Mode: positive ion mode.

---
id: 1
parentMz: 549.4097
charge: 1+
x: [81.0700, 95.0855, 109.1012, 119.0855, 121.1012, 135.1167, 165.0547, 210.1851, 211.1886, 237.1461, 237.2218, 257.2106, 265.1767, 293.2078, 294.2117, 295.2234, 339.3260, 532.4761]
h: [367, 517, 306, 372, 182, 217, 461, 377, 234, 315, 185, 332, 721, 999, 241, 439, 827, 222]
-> By mass alone: 135.1167 C10H15+, 119.0855 C9H11+, 109.1012 C8H13+, 95.0855 C7H11+, 81.0700 C6H9+. Ranked ion formulas (unconfirmed): C28H57N2O8+, score 0.15. tR 8.7 min.

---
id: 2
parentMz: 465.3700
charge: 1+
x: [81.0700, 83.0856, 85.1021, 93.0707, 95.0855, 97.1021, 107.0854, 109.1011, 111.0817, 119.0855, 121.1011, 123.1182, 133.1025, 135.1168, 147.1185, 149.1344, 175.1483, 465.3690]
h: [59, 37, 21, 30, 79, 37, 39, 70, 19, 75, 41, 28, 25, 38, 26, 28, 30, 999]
ion: ["C6H9+", "C6H11+", "C6H13+", "C7H9+", "C7H11+", "C7H13+", "C8H11+", "C8H13+", null, "C9H11+", null, null, null, "C10H15+", null, null, "C13H19+", "C30H50NaO2+ precursor"]
-> C30H50NaO2+; most likely C30H50O2 as [M+Na]+. No structure assigned. Class: Prenol lipids. This ion alone may not settle the call. tR 8.7 min.

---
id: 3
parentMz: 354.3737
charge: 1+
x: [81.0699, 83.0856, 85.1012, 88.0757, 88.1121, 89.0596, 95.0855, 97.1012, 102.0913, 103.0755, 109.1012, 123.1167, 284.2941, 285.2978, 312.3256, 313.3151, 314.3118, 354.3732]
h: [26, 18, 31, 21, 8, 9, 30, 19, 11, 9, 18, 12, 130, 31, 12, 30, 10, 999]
ion: ["C6H9+", "C6H11+", "C6H13+", "C4H10NO+", "C5H14N+", null, "C7H11+", "C7H13+", "C5H12NO+", null, "C8H13+", null, "C18H38NO+ (C5H10 lost)", null, "C20H42NO+ (C3H6 lost)", null, null, "C23H48NO+ precursor"]
-> Likely amylamine-C18:0, CCCCCCCCCCCCCCCCCC(=O)NCCCCC or a close isomer (C23H47NO, [M+H]+). Class: Fatty Acyls. tR 8.7 min.
Chance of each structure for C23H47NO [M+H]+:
amylamine-C18:0, CCCCCCCCCCCCCCCCCC(=O)NCCCCC: 5%
CCCCCCCCCCCCCCCCCC(=O)NCC(C)CC (in silico): 5%
N-(3-methylbutyl)octadecanamide, CCCCCCCCCCCCCCCCCC(=O)NCCC(C)C: 4%
something else: 86%

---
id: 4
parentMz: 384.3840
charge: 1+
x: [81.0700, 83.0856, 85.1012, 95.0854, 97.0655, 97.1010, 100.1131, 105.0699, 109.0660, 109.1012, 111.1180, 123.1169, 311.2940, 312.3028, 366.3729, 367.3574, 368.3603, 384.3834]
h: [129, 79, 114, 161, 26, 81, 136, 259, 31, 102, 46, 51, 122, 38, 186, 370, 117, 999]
ion: ["C6H9+", "C6H11+", "C6H13+", "C7H11+", "C6H9O+", "C7H13+", null, "C8H9+", null, "C8H13+", null, null, "C20H39O2+ (C4H11N lost)", null, "C24H48NO+ (H2O lost)", "C24H47O2+ (NH3 lost)", null, "C24H50NO2+ precursor"]
-> C24H50NO2+; most likely C24H49NO2 as [M+H]+. No structure assigned. tR 8.7 min.
Chance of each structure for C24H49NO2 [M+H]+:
NAE 22:0, CCCCCCCCCCCCCCCCCCCCCC(=O)NCCO: 25%
something else: 75%

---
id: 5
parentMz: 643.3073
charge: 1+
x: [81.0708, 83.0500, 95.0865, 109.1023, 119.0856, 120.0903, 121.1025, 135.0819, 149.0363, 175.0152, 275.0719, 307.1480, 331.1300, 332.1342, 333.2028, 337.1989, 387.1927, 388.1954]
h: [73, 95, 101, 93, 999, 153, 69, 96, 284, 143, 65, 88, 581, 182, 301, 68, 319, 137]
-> By mass alone: 119.0856 C9H11+, 83.0500 C5H7O+. tR 8.7 min.

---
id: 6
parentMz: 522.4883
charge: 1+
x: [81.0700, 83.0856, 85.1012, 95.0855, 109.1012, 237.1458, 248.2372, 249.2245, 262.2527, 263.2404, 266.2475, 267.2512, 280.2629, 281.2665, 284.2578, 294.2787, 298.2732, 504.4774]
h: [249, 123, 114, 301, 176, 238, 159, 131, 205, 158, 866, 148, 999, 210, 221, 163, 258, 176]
ion: ["C6H9+", "C6H11+", "C6H13+", "C7H11+", "C8H13+", null, "C17H30N+", null, "C18H32N+", null, "C17H32NO+", null, "C18H34NO+", null, "C17H34NO2+", "C19H36NO+", "C18H36NO2+", "C33H62NO2+ (H2O lost)"]
-> Composition C33H64NO3+; not identified further. tR 8.7 min.

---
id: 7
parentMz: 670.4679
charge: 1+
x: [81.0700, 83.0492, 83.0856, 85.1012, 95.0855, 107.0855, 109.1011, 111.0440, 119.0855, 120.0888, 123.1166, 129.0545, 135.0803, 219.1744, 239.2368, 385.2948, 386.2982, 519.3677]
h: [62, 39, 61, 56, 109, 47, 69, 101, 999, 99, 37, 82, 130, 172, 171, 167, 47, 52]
ion: ["C6H9+", null, "C6H11+", "C6H13+", "C7H11+", "C8H11+", "C8H13+", "C6H7O2+", "C9H11+", null, null, "C6H9O3+", "C9H11O+", "C15H23O+", "C16H31O+", "C22H41O5+", null, "C31H51O6+ (C9H13NO lost)"]
-> C40H64NO7+; most likely C40H60O7 as [M+NH4]+. No structure assigned. tR 8.8 min.

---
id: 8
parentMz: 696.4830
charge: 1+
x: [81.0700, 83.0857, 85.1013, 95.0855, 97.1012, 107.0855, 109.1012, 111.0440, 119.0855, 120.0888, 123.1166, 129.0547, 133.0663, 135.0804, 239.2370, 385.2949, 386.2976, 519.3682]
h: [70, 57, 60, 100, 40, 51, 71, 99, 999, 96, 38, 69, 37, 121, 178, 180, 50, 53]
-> By mass alone: 129.0547 C6H9O3+, 119.0855 C9H11+, 111.0440 C6H7O2+, 109.1012 C8H13+, 107.0855 C8H11+, 95.0855 C7H11+, 85.1013 C6H13+, 83.0857 C6H11+, 81.0700 C6H9+. tR 8.8 min.

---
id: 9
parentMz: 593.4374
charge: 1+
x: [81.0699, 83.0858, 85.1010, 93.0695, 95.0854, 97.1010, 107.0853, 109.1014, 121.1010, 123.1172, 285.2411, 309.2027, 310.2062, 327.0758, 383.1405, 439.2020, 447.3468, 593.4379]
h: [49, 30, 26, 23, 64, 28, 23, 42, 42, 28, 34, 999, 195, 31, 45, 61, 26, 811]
ion: ["C6H9+", null, null, null, "C7H11+", null, null, "C8H13+", null, null, null, "C16H30NaO4+", null, null, null, null, null, "C33H62NaO7+ precursor"]
-> Tentative composition C33H62NaO7+. This ion alone may not settle the call. tR 8.8 min.

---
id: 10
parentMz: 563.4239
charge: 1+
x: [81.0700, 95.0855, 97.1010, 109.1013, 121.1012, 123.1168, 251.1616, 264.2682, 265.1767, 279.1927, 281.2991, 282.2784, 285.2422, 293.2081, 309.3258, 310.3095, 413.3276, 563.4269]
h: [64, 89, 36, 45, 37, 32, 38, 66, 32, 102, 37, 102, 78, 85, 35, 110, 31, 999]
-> By mass alone: 109.1013 C8H13+, 97.1010 C7H13+, 95.0855 C7H11+, 81.0700 C6H9+. tR 8.8 min.

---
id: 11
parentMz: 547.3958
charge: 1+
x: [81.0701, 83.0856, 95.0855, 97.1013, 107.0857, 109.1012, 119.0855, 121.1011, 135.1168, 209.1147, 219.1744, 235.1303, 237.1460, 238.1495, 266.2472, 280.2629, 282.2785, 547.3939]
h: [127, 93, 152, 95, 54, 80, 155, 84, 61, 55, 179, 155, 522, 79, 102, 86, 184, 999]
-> By mass alone: 135.1168 C10H15+, 119.0855 C9H11+, 109.1012 C8H13+, 107.0857 C8H11+, 97.1013 C7H13+, 95.0855 C7H11+, 83.0856 C6H11+, 81.0701 C6H9+. tR 8.8 min.

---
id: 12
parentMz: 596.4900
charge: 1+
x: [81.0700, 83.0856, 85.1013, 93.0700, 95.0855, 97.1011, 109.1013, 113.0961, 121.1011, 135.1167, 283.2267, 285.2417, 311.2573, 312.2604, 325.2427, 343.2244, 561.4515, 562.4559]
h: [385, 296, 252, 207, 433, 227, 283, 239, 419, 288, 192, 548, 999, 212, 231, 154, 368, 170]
ion: ["C6H9+", "C6H11+", "C6H13+", "C7H9+", "C7H11+", "C7H13+", "C8H13+", "C7H13O+", null, "C10H15+", "C17H31O3+", "C17H33O3+", "C19H35O3+", null, null, null, "C35H61O5+ (H2O + NH3 lost)", null]
-> Tentative composition C35H66NO6+. tR 8.8 min.

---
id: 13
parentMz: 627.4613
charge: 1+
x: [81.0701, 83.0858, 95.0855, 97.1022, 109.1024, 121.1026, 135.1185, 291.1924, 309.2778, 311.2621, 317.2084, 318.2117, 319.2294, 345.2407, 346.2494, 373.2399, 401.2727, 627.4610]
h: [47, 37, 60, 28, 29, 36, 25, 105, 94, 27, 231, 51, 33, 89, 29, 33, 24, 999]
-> By mass alone: 95.0855 C7H11+, 83.0858 C6H11+, 81.0701 C6H9+. tR 8.8 min.

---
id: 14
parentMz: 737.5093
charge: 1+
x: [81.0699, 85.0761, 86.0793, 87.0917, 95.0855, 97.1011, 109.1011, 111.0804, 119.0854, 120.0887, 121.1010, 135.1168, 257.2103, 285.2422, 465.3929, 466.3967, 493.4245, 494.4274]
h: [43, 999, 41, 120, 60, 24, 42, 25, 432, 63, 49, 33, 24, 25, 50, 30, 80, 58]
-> By mass alone: 119.0854 C9H11+, 95.0855 C7H11+, 87.0917 C4H11N2+, 85.0761 C4H9N2+. tR 8.8 min.

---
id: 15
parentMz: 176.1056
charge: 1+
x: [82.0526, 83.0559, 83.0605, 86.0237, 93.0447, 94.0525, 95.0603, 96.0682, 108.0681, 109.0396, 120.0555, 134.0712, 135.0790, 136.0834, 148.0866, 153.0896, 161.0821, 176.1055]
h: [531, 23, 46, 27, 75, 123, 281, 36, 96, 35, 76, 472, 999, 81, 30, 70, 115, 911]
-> By mass alone: 134.0712 C7H8N3+, 120.0555 C6H6N3+. tR 8.9 min.

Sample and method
Listed for the study as a whole: Homo sapiens, Propionibacterium acnes
Mass spectrometer: Q Exactive
Study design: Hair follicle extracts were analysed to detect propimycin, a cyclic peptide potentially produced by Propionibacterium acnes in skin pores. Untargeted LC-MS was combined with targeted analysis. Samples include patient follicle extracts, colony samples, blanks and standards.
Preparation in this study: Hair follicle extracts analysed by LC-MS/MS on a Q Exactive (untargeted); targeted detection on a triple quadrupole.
Dataset: hair follicles propimycin detection
